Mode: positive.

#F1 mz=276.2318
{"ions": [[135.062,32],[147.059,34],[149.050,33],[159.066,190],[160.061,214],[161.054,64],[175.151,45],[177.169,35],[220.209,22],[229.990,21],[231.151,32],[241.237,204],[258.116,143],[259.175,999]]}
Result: The ion is C18H30NO+. A better scan would help confirm this. Some main peaks are unassigned, so the spectrum may be mixed. RT = 5.3 min

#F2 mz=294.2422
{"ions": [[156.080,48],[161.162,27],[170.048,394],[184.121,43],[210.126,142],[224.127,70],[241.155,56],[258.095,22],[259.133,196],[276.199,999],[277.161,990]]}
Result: The ion is C18H32NO2+. A better scan would help confirm this. Some main peaks are unassigned, so the spectrum may be mixed. RT = 5.1 min

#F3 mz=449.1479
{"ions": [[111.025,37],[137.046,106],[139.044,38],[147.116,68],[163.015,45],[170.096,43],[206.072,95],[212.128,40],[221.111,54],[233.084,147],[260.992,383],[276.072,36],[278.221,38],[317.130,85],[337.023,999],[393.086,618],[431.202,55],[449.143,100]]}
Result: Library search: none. No confident formula. Losses from the precursor: C4H8 to 393.086. Low-mass fragments fit 147.116 C11H15+. RT = 5.2 min

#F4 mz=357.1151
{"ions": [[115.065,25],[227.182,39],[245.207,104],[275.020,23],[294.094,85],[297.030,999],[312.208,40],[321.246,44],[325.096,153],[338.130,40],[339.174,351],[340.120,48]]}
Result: The ion is C14H22NaO9+. A better scan would help confirm this. Some main peaks are unassigned, so the spectrum may be mixed. RT = 5.3 min

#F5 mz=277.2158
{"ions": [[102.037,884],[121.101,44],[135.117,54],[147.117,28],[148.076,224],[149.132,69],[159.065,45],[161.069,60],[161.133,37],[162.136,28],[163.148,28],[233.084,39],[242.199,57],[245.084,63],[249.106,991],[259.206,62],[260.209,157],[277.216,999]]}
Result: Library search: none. No confident formula. Low-mass fragments fit 149.132 C11H17+, 135.117 C10H15+. RT = 5.2 min

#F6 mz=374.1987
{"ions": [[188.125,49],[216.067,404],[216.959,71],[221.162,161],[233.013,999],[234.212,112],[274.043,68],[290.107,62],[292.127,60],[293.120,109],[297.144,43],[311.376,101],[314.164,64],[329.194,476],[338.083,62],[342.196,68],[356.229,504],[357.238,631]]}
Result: Best ion formula, uncertain: C21H29ClN3O+. A better scan would help confirm this. Some main peaks are unassigned, so the spectrum may be mixed. RT = 4.9 min

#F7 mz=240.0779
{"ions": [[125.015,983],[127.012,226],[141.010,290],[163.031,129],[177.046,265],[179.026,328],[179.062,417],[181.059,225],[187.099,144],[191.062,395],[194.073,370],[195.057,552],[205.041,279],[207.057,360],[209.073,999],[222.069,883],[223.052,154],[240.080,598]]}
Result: Ion C12H15ClNO2+, likely [M+H]+ of C12H14ClNO2; structure open. Estimated probability 0.94. RT = 5.4 min.
Fragment ions: m/z 125.015 C7H6Cl+ | m/z 141.010 C7H6ClO+ (loss of C5H9NO) | m/z 163.031 C10H8Cl+ (loss of C2H7NO2) | m/z 177.046 C11H10Cl+ (loss of CH5NO2) | m/z 179.026 C10H8ClO+ (loss of C2H7NO) | m/z 179.062 C11H12Cl+ (loss of CH3NO2) | m/z 187.099 C12H13NO+• | m/z 194.073 C11H13ClN+ (loss of CH2O2) | m/z 195.057 C11H12ClO+ (loss of CH3NO) | m/z 205.041 C12H10ClO+ (loss of H2O + NH3) | m/z 222.069 C12H13ClNO+ (loss of H2O) | m/z 223.052 C12H12ClO2+ (loss of NH3) | m/z 240.080 C12H15ClNO2+ precursor
Structure candidates for C12H14ClNO2 [M+H]+, most likely first: Hydroxynorketamine, NC1(c2ccccc2Cl)CCCC(O)C1=O 0.21 | O=C1CCCCC1(NO)c1ccccc1Cl (in silico) 0.06 | something else 0.73

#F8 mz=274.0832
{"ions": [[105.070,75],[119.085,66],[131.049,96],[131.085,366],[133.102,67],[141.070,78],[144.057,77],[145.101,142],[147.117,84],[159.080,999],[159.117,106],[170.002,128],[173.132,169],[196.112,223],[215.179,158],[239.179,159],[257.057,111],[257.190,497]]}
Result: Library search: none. No confident formula. Losses from the precursor: NH3 to 257.057. Low-mass fragments fit 141.070 C11H9+, 133.102 C10H13+, 131.085 C10H11+, 119.085 C9H11+, 105.070 C8H9+. RT = 5.0 min

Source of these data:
Organism: Mus musculus
Mass spectrometer: LTQ Orbitrap Velos
Study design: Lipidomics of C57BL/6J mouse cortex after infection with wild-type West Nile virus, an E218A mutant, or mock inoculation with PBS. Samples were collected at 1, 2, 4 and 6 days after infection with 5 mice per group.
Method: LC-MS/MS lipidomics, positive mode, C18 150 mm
Strain: C57BL/6J
Time: 2 days
Extract: MPLEx chloroform/methanol, lipid phase
Material: brain cortex
Treatment: West Nile virus E218A mutant
Title: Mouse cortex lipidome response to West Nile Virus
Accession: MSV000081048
